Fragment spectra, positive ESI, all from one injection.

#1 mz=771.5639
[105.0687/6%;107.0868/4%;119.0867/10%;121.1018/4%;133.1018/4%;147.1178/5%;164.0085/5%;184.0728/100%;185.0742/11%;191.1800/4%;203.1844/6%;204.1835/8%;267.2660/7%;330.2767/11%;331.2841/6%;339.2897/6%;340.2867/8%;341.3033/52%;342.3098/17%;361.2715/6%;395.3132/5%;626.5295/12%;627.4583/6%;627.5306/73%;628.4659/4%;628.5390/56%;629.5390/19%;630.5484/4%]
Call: Tentative composition C42H80N2O8P+. Another ion of the same compound would help confirm this. (p = 0.51). Eluted at 569 s.
Peaks:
  m/z 628.5390 C37H75NO4P+
  m/z 341.3033 C21H41O3+
  m/z 330.2767 C22H36NO+
  m/z 267.2660 C18H35O+
  m/z 191.1800 C14H23+
  m/z 147.1178 C11H15+
  m/z 121.1018 C9H13+
  m/z 105.0687 C8H9+

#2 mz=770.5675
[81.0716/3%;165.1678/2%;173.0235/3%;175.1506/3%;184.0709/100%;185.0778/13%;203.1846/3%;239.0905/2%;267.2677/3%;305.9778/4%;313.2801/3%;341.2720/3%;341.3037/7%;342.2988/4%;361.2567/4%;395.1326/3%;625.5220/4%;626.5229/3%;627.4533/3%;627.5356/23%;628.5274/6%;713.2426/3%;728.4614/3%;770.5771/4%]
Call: Tentative composition C43H81NO8P+. Eluted at 473 s.

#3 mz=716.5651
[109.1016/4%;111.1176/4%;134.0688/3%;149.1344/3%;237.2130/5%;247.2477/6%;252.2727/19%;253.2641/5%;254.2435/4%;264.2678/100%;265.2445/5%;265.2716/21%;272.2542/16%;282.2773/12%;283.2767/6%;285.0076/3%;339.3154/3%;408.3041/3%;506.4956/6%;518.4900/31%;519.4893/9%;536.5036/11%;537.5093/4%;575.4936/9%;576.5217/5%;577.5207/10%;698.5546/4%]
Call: Tentatively the lipid HexCer 34:1;O3 (C40H77NO9, [M+H]+). (p = 0.69). Eluted at 618 s.
Peaks:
  m/z 698.5546 C40H76NO8+ loss of H2O
  m/z 577.5207 C37H69O4+
  m/z 576.5217 C33H70NO6+
  m/z 536.5036 C34H66NO3+
  m/z 519.4893 C38H63+
  m/z 518.4900 C34H64NO2+
  m/z 506.4956 C33H64NO2+
  m/z 282.2773 C18H36NO+
  m/z 264.2678 C18H34N+

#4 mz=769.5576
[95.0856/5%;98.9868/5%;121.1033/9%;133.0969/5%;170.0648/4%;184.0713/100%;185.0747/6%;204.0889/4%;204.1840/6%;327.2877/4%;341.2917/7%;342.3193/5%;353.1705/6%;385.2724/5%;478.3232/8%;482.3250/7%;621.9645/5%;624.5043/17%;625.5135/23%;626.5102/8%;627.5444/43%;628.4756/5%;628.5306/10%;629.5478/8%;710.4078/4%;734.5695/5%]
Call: Tentative composition C43H79NO8P+. The selected precursor is its M+1 isotope peak. (p = 0.66). Eluted at 507 s.

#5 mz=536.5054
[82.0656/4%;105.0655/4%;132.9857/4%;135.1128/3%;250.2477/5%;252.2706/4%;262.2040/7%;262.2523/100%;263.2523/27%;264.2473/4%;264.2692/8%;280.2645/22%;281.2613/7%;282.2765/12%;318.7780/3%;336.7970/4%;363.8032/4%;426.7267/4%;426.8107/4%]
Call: Tentative composition C34H66NO3+. Another ion of the same compound would help confirm this. (p = 0.84). Eluted at 658 s.
Peaks:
  m/z 282.2765 C18H36NO+
  m/z 280.2645 C18H34NO+
  m/z 264.2692 C18H34N+
  m/z 262.2523 C18H32N+
  m/z 82.0656 C5H8N+

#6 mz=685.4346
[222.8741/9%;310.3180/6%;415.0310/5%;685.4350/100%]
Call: The ion is C42H63NaO4P+. Another ion of the same compound would help confirm this. Eluted at 704 s.

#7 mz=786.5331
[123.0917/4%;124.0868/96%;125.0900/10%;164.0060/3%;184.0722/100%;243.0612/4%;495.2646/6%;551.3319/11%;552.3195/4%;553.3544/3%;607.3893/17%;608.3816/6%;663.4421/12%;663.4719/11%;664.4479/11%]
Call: Tentative composition C42H77NO10P+. A better scan would help confirm this. (p = 0.63). Eluted at 706 s.
Peaks:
  m/z 663.4719 C39H68O6P+
  m/z 551.3319 C27H52O9P+

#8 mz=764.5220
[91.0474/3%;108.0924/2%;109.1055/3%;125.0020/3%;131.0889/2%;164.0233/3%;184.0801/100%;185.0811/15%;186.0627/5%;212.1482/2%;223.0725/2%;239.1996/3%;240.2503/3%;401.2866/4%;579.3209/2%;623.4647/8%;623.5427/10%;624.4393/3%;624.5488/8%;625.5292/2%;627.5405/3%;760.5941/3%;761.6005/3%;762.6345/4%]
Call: Tentative composition C41H76NNaO8P+. Another ion of the same compound would help confirm this. Eluted at 467 s.

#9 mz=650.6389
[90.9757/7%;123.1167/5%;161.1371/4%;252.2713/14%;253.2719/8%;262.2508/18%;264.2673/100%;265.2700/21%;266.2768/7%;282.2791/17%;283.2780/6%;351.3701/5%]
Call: Low-mass fragments fit 123.1167 C9H15+. Formula candidates: C42H84NO3+ 0.25. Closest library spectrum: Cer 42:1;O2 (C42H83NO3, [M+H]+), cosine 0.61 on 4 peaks; too weak to name it. Eluted at 626 s.

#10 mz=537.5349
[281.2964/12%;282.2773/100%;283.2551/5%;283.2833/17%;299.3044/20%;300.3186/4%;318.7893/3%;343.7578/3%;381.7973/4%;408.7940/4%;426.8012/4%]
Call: Tentatively N-[2-(hexadecanoylamino)ethyl]hexadecanamide, CCCCCCCCCCCCCCCC(=O)NCCNC(=O)CCCCCCCCCCCCCCC or a related isomer (C34H68N2O2, [M+H]+). Class: Fatty Acyls. A better scan would help confirm this. (p = 0.59). Eluted at 607 s.
Structure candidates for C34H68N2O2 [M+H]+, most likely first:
  N-[2-(hexadecanoylamino)ethyl]hexadecanamide, CCCCCCCCCCCCCCCC(=O)NCCNC(=O)CCCCCCCCCCCCCCC (0.59)
  none of these (0.41)
Peaks:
  m/z 299.3044 C18H39N2O+
  m/z 282.2773 C18H36NO+
  m/z 281.2964 C18H37N2+

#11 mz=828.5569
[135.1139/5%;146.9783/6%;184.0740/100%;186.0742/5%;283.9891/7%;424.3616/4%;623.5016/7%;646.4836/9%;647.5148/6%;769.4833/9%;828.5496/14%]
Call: Tentative composition C46H80NNaO8P+. Class: Glycerophospholipids. (p = 0.89). Eluted at 570 s.

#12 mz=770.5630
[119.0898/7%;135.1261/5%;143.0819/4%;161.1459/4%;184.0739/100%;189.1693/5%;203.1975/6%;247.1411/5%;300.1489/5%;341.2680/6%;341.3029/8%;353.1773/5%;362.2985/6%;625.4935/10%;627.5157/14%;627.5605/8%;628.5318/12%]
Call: Tentative composition C43H81NO8P+. Eluted at 476 s.
Peaks:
  m/z 628.5318 C40H70NO4+
  m/z 625.4935 C37H70O5P+
  m/z 341.3029 C21H41O3+
  m/z 341.2680 C20H37O4+

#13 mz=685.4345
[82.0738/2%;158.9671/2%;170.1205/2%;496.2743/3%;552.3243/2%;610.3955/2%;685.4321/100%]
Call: Tentative composition C42H63NaO4P+. Another ion of the same compound would help confirm this. Eluted at 705 s.

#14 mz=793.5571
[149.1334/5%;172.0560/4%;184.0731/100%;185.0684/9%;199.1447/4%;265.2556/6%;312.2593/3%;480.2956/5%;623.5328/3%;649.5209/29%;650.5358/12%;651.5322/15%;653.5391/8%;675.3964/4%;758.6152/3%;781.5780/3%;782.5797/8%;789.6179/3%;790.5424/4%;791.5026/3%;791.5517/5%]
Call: Tentative composition C45H79NO8P+. The selected precursor is its M+1 isotope peak. (p = 0.51). Eluted at 513 s.

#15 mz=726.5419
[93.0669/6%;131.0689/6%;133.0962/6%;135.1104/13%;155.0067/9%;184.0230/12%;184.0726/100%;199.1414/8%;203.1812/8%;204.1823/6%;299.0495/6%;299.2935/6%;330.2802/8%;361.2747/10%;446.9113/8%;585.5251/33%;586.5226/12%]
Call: Tentative composition C41H77NO7P+. Class: Glycerophospholipids. (p = 0.75). Eluted at 564 s.
Peaks:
  m/z 585.5251 C39H69O3+
  m/z 361.2747 C23H37O3+
  m/z 330.2802 C22H36NO+
  m/z 299.2935 C19H39O2+
  m/z 131.0689 C6H11O3+

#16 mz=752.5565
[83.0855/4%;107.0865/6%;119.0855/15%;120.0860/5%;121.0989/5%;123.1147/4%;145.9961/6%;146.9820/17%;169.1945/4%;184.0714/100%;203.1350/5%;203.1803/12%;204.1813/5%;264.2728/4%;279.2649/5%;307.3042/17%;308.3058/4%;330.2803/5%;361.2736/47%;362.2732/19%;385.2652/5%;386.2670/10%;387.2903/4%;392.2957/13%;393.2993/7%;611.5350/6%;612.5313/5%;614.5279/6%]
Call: Tentative composition C43H79NO7P+. Class: Glycerophospholipids. (p = 0.81). Eluted at 589 s.
Peaks:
  m/z 614.5279 C36H73NO4P+
  m/z 612.5313 C40H70NO3+
  m/z 611.5350 C41H71O3+
  m/z 393.2993 C24H41O4+
  m/z 392.2957 C27H38NO+
  m/z 387.2903 C25H39O3+
  m/z 361.2736 C23H37O3+
  m/z 330.2803 C22H36NO+
  m/z 203.1803 C15H23+
  m/z 169.1945 C12H25+
  m/z 119.0855 C9H11+
  m/z 107.0865 C8H11+
  m/z 83.0855 C6H11+

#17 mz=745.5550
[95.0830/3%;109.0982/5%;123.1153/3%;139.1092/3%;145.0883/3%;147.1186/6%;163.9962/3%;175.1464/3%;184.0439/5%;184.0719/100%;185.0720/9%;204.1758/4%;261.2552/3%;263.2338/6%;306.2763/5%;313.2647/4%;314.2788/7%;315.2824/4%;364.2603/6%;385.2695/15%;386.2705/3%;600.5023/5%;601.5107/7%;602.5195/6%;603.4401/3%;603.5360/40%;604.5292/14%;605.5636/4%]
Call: The ion is C41H79NO8P+. Class: Glycerophospholipids. The selected precursor is its M+1 isotope peak. (p = 0.92). Eluted at 560 s.

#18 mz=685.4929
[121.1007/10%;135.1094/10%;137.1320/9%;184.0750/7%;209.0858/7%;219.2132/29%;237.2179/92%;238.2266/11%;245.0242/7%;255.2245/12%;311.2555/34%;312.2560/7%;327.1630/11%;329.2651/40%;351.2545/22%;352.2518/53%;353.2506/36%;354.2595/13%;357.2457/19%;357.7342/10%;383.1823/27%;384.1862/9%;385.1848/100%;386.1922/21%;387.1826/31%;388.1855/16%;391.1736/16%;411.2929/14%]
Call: Low-mass fragments fit 137.1320 C10H17+, 121.1007 C9H13+. Eluted at 457 s.

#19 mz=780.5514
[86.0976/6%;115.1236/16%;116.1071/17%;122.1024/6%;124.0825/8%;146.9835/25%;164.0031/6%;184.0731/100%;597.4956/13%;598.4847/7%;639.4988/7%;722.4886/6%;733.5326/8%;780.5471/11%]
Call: Tentatively the lipid PC 36:5 (C44H78NO8P, [M+H]+). A better scan would help confirm this. (p = 0.57). Eluted at 708 s.
Peaks:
  m/z 780.5471 precursor
  m/z 598.4847 C38H64NO4+
  m/z 146.9835 C4H4O4P+
  m/z 116.1071 C6H14NO+

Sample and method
Sample origin: Mus musculus
Acquired on: maXis
Background: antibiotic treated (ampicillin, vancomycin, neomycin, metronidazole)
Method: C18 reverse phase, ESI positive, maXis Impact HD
Treatment: gavage of Tyrosocholic acid
Extract: methanol-water (7:3)
Material: gall bladder
Health: healthy
Project: Antibiotic Mice All Tissue
Tags: Antibiotics, Bile Acids, Mice tissue
Repository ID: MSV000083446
